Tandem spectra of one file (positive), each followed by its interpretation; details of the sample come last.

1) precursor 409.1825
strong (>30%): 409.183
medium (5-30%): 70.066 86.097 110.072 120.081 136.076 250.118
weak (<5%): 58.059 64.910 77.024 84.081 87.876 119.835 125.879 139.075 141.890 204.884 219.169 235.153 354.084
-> Fragments with one fitting formula: 139.075 C8H11O2+, 136.076 C8H10NO+, 120.081 C8H10N+, 110.072 C5H8N3+, 86.097 C5H12N+, 84.081 C5H10N+. Eluted at 143 s.

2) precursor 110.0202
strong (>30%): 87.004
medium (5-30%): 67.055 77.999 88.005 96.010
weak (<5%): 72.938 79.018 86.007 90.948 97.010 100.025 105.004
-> Reads as magnesium adduct ion (MgC2H4N3O+). This scan alone may not settle the call. Eluted at 143 s.

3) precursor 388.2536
strong (>30%): 89.060 [C4H9O2+ from *CCOCCO] 133.086 [C6H13O3+ from *CCOCCOCCO]
medium (5-30%): 90.063 177.112 [C8H17O4+ from *CCOCCOCCOCCO] 371.227
weak (<5%): 70.066 87.045 134.089 283.175 372.230
-> Likely Octaethylene glycol, OCCOCCOCCOCCOCCOCCOCCOCCO (C16H34O9, [M+NH4]+). Likely class: Organooxygen compounds. Eluted at 144 s.
Candidates for C16H34O9 [M+NH4]+, with the chance of each: Octaethylene glycol, OCCOCCOCCOCCOCCOCCOCCOCCO (90%) | not listed (10%)

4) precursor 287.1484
strong (>30%): 107.049 [C7H7O+] 163.075 167.070 [C9H11O3+] 195.101 [C11H15O3+ (loss of C3H8O3)] 213.112 [C11H17O4+ (loss of C3H6O2)]
medium (5-30%): 135.080 [C9H11O+] 164.079 168.073 193.085 [C11H13O3+ (loss of C3H10O3)] 207.138 [C13H19O2+ (loss of CH4O4)] 214.115
weak (<5%): 57.034 99.044 101.060 103.054 108.053 143.107 149.096 [C10H13O+] 180.078 181.086 196.105 211.096 [C11H15O4+ (loss of C3H8O2)] 235.096 253.107
-> C14H23O6+; most likely C14H22O6 as [M+H]+. No structure assigned. Eluted at 145 s.
Candidates for C14H22O6 [M+H]+, with the chance of each: COc1cc(CCCO)cc(OC)c1OC(CO)CO (14%) | not listed (86%)

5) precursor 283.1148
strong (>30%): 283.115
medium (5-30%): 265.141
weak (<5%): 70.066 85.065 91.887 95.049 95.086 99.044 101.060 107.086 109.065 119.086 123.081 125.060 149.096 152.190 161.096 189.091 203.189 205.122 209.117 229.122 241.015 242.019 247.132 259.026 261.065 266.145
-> Tentative composition C12H20NaO6+. Another ion of the same compound would help confirm this. Eluted at 146 s.

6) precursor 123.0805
strong (>30%): 67.055 [C5H7+ (loss of C3H4O)] 70.013 79.018 [C5H3O+ (loss of C3H8)] 79.055 [C6H7+ (loss of C2H4O)] 88.024 95.086 [C7H11+ (loss of CO)] 123.080 [C8H11O+ (precursor)]
medium (5-30%): 55.055 [C4H7+ (loss of C4H4O)] 56.966 81.070 [C6H9+ (loss of C2H2O)] 82.014 83.061 93.070 [C7H9+ (loss of CH2O)] 95.050 [C6H7O+ (loss of C2H4)] 96.045 96.089 100.025 105.070 [C8H9+ (loss of H2O)]
weak (<5%): 55.019 68.058 80.050 80.058 81.015 82.066 84.045 91.888 107.061 107.086
-> C8H11O+; most likely C8H10O as [M+H]+. No structure assigned. Eluted at 147 s.

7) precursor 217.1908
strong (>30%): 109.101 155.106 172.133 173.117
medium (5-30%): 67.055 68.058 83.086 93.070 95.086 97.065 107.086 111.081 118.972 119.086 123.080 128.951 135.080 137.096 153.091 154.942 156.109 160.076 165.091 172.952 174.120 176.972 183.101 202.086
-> Tentative composition C11H25N2O2+. This spectrum alone may not be enough to confirm it. Some main peaks are unassigned, so the spectrum may be mixed. Eluted at 147 s.

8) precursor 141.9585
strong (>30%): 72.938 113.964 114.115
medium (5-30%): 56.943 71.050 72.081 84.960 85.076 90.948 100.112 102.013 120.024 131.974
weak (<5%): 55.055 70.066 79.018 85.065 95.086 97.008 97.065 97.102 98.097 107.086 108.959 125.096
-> Likely inorganic or metal-containing ion. Eluted at 148 s.

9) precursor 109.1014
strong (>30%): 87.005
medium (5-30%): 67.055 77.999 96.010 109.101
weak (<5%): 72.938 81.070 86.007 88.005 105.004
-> Composition C8H13+; not identified further. This scan alone may not settle the call. Some main peaks are unassigned, so the spectrum may be mixed. Eluted at 149 s.

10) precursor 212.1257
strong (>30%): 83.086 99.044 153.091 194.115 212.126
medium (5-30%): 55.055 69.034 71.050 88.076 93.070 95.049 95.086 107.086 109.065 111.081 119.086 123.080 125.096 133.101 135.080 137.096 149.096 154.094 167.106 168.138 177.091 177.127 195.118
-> Losses from the precursor: H2O to 194.115. Fragments with one fitting formula: 88.076 C4H10NO+, 83.086 C6H11+. Ranked ion formulas (unconfirmed): C9H19NNaO3+ (score 0.23, explains 75%). Eluted at 149 s.

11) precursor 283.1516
strong (>30%): 265.142 [C13H22NaO4+ (loss of H2O)] 283.151 [C13H24NaO5+ (precursor)]
medium (5-30%): 99.044 [C5H7O2+] 247.132
weak (<5%): 85.065 [C5H9O+] 89.060 [C4H9O2+] 93.070 [C7H9+] 95.049 [C6H7O+] 95.086 [C7H11+] 97.065 [C6H9O+] 99.081 [C6H11O+] 123.081 [C8H11O+] 125.096 [C8H13O+] 127.075 [C7H11O2+] 137.096 [C9H13O+] 139.075 [C8H11O2+] 161.096 [C11H13O+] 164.920 164.930 165.091 [C10H13O2+] 183.102 [C10H15O3+] 189.091 205.122 [C13H17O2+ (loss of H7NaO3)] 207.101 219.138 223.133 [C13H19O3+ (loss of H5NaO2)] 225.110 [C10H18NaO4+ (loss of C3H6O)] 266.144
-> C13H24NaO5+; most likely C13H24O5 as [M+Na]+. No structure assigned. This scan alone may not settle the call. Eluted at 151 s.

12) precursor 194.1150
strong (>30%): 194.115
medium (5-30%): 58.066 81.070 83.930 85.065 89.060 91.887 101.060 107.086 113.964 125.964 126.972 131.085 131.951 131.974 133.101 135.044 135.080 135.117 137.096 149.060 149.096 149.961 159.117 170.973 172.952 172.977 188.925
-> Fragments with one fitting formula: 101.060 C5H9O2+, 89.060 C4H9O2+, 85.065 C5H9O+, 81.070 C6H9+. Eluted at 151 s.

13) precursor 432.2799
strong (>30%): 89.060 [C4H9O2+ from *CCOCCO] 133.086 [C6H13O3+ from *CCOCCOCCO]
medium (5-30%): 86.097 91.888 177.112 [C8H17O4+ from *CCOCCOCCOCCO] 415.253
weak (<5%): 60.045 70.066 72.081 73.065 74.097 76.022 85.029 87.044 [C4H7O2+] 90.063 107.086 125.096 131.070 134.089 179.048 188.039 220.072 223.070 262.143 303.085 317.919 419.995
-> Likely Nonaethylene glycol, OCCOCCOCCOCCOCCOCCOCCOCCOCCO (C18H38O10, [M+NH4]+). Likely class: Organooxygen compounds. Eluted at 151 s.
Candidates for C18H38O10 [M+NH4]+, with the chance of each: Nonaethylene glycol, OCCOCCOCCOCCOCCOCCOCCOCCOCCO (84%) | not listed (16%)

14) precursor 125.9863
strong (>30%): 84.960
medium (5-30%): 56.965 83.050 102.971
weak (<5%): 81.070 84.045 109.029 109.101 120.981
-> Reads as calcium adduct ion (CaC3H4NO2+). Eluted at 152 s.

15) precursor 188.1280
strong (>30%): 97.102 [C7H13+ (loss of C2H5NO3)] 107.086 [C8H11+ (loss of CH7NO3)] 125.096 [C8H13O+ (loss of CH5NO2)] 153.091 [C9H13O2+ (loss of H2O + NH3)] 170.117 [C9H16NO2+ (loss of H2O)]
medium (5-30%): 55.055 [C4H7+] 67.055 [C5H7+] 79.055 [C6H7+] 81.070 [C6H9+] 83.086 [C6H11+] 93.070 [C7H9+ (loss of C2H9NO3)] 100.112 [C6H14N+ (loss of C3H4O3)] 111.081 [C7H11O+ (loss of C2H7NO2)] 124.112 [C8H14N+ (loss of CH2O2 + H2O)] 135.080 [C9H11O+ (loss of 2 H2O + NH3)] 142.123 [C8H16NO+ (loss of CH2O2)] 152.107 [C9H14NO+ (loss of 2 H2O)] 171.101 [C9H15O3+ (loss of NH3)] 171.121
weak (<5%): 69.034 69.070 [C5H9+] 72.081 [C4H10N+] 108.089 121.966 126.099 132.011 148.977 154.094
-> [M+H]+ of C9H17NO3; best candidate, uncertain: 9-amino-9-oxononanoic acid, NC(=O)CCCCCCCC(=O)O. Likely class: Fatty Acyls. Eluted at 152 s.
Candidates for C9H17NO3 [M+H]+, with the chance of each: 9-amino-9-oxononanoic acid, NC(=O)CCCCCCCC(=O)O (52%) | 8-amino-7-oxononanoic acid, CC(N)C(=O)CCCCCC(=O)O (7%) | 8-amino-2-methyl-8-oxooctanoic acid, CC(CCCCCC(N)=O)C(=O)O (5%) | not listed (36%)

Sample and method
Source: Homo sapiens
Acquired on: Q Exactive
Study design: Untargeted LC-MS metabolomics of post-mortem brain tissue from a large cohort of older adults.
Material: brain tissue
Study: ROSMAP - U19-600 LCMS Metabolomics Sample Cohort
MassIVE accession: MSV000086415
